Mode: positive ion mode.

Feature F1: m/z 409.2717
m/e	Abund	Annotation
169.0262	100	C4H10O5P+
112.9998	21	CH6O4P+
409.2714	17	C20H42O6P+ precursor
297.2784	12	C19H37O2+
97.1019	5	C7H13+
221.2278	4
111.1176	4
83.0858	3
95.0854	3
170.0297	3
Interpretation: Ion formula probably C20H42O6P+. (p = 0.58). Elutes at 8.8 min.
Possible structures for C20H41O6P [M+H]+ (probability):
CCCCCCCCCCCCCCCC1OCC(COP(=O)(O)OC)O1 (in silico): 16%
not listed: 84%

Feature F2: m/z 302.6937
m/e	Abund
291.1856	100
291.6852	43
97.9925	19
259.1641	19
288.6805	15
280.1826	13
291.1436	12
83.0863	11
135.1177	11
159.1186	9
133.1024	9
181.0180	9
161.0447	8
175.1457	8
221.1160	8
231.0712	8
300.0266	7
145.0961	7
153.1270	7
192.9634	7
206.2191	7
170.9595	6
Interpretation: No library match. No formula scored well. Elutes at 8.7 min.

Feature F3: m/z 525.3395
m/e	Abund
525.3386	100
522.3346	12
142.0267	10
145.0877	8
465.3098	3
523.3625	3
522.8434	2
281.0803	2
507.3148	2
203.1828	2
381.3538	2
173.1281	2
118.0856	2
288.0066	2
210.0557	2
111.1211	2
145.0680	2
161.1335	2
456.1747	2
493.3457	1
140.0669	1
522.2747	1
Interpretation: Ion formula probably C27H50NaO8+. Another ion of the same compound would help confirm this. Elutes at 8.7 min.

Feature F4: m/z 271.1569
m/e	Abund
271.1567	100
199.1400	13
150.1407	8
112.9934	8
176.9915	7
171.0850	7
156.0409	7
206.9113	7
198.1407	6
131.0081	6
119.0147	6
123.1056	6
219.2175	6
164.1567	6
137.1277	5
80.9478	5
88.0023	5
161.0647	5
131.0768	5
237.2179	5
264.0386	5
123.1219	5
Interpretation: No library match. No formula scored well. Elutes at 8.7 min.

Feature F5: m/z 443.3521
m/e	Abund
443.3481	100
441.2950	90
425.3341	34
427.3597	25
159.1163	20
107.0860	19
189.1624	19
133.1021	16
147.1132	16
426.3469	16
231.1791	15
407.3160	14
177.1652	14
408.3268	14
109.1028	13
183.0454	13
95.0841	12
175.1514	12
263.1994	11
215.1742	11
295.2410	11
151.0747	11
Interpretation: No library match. No formula scored well. Fragments with one fitting formula: 159.1163 C12H15+, 147.1132 C6H15N2O2+, 107.0860 C8H11+. Elutes at 8.8 min.

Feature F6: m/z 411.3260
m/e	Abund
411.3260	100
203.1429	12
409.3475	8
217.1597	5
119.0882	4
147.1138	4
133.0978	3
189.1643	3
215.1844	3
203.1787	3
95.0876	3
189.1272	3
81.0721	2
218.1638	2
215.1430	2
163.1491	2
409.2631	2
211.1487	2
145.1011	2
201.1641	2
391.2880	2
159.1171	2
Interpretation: Composition C28H43O2+; not identified further. Elutes at 8.6 min.

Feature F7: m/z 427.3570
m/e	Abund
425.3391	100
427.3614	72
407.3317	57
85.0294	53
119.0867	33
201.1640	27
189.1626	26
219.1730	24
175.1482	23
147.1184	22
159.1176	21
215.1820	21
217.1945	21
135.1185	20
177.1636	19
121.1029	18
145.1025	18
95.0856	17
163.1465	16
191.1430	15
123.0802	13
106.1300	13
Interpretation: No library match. No formula scored well. Fragments with one fitting formula: 123.0802 C8H11O+, 95.0856 C7H11+. Elutes at 8.7 min.

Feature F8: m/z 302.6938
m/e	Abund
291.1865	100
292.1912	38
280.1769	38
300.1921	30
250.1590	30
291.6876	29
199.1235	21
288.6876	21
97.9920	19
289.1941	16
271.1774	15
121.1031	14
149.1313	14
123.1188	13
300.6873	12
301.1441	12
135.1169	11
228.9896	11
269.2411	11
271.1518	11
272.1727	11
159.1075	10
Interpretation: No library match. No formula scored well. Elutes at 8.7 min.

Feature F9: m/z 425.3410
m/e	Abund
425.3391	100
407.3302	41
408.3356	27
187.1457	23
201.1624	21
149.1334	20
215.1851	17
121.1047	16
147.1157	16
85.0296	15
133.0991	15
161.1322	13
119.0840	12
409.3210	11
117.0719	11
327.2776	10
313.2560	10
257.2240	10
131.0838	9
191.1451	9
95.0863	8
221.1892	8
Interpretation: Composition C29H45O2+; not identified further. Elutes at 8.7 min.

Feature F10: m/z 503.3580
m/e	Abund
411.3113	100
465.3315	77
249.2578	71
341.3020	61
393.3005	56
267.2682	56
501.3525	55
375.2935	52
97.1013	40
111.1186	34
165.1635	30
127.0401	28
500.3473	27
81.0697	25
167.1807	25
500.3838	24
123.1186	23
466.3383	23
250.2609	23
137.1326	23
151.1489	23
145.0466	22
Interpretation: Ion formula probably C27H51O8+. This scan alone may not settle the call. Elutes at 8.7 min.

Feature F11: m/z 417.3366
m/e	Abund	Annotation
137.0598	100	C8H9O2+
417.3369	62	C27H45O3+ precursor
177.0901	11	C11H13O2+
399.3263	8	C27H43O2+
138.0634	6
293.2846	4
135.1172	3
81.0703	3
161.1344	3
Interpretation: C27H45O3+; most likely C27H44O3 as [M+H]+. No structure assigned. (p = 0.88). Elutes at 8.6 min.

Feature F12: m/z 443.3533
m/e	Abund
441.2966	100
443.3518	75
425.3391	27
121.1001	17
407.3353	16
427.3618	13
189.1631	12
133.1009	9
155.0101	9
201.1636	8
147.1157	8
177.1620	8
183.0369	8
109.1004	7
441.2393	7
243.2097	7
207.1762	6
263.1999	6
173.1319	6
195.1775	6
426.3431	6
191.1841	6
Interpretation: Ion formula probably C29H47O3+. This scan alone may not settle the call. Elutes at 8.7 min.

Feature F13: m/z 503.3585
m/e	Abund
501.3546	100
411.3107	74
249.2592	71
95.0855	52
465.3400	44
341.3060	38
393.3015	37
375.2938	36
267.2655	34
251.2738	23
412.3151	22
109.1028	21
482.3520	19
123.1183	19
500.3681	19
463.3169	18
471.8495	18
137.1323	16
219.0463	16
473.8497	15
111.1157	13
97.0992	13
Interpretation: Ion formula probably C27H51O8+. This scan alone may not settle the call. Elutes at 8.7 min.

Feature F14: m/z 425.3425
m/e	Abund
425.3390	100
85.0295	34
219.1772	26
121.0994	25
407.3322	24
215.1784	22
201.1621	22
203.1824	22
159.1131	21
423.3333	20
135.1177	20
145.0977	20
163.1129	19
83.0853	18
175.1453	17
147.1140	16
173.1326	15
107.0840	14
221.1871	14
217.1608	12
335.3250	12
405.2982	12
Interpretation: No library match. No formula scored well. Precursor loses H2O to 407.3322. Fragments with one fitting formula: 173.1326 C13H17+, 159.1131 C7H15N2O2+, 145.0977 C6H13N2O2+, 83.0853 C6H11+. Elutes at 8.7 min.

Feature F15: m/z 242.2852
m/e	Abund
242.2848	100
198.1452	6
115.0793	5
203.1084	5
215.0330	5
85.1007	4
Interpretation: Ion formula probably C16H36N+. This scan alone may not settle the call. Elutes at 8.6 min.

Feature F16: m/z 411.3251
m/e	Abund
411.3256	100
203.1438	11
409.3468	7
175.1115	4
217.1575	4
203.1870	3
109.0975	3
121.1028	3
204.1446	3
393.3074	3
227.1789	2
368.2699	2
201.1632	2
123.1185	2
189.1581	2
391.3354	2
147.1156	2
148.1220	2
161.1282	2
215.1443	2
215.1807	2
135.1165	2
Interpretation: Ion formula probably C28H43O2+. Elutes at 8.6 min.

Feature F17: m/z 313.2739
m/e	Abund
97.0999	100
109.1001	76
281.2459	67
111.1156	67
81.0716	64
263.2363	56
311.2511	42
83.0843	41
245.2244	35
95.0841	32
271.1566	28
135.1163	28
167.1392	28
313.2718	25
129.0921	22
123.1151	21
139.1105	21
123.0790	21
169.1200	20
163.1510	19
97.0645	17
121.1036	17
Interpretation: Composition C19H37O3+; not identified further. Elutes at 8.8 min.

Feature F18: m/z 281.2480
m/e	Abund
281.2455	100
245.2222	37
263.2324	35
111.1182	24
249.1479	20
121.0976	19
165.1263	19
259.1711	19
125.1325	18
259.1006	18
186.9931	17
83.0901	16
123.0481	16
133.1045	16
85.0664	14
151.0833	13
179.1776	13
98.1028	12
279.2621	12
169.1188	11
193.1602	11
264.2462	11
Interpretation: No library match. No formula scored well. Fragments with one fitting formula: 125.1325 C9H17+. Elutes at 8.8 min.

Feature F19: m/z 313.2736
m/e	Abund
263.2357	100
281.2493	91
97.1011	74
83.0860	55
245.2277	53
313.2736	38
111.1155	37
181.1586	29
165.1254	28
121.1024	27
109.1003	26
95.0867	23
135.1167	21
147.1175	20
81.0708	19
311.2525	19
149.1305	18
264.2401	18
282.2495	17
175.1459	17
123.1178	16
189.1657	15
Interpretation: Composition C19H37O3+; not identified further. This scan alone may not settle the call. Elutes at 8.8 min.

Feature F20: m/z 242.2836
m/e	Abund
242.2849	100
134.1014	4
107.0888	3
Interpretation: Ion formula probably C16H36N+. This scan alone may not settle the call. Elutes at 8.6 min.

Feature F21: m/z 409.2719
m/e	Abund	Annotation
169.0256	100	C4H10O5P+
112.9999	32	CH6O4P+
409.2718	18	C20H42O6P+ precursor
297.2772	8
97.1014	6	C7H13+
83.0859	6	C6H11+
111.1172	3
Interpretation: Ion formula probably C20H42O6P+. (p = 0.58). Elutes at 8.8 min.
Possible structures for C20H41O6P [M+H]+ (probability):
CCCCCCCCCCCCCCCC1OCC(COP(=O)(O)OC)O1 (in silico): 16%
not listed: 84%

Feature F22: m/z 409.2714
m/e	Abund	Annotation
169.0256	100	C4H10O5P+
113.0001	44	CH6O4P+
409.2725	36	C20H42O6P+ precursor
297.2773	13
97.1032	6
221.2278	6
95.0872	5
83.0855	5	C6H11+
111.1176	4	C8H15+
109.1005	4	C8H13+
170.0280	4
189.1609	3
407.3271	3
407.3111	3
81.0690	3
Interpretation: Ion formula probably C20H42O6P+. (p = 0.58). Elutes at 8.8 min.
Possible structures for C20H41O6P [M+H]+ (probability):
CCCCCCCCCCCCCCCC1OCC(COP(=O)(O)OC)O1 (in silico): 16%
not listed: 84%

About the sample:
Organism: Mus musculus
Acquired on: maXis
Sample metadata: material: cecum; treatment: saline control
Title: CalTech murine model autism study
MassIVE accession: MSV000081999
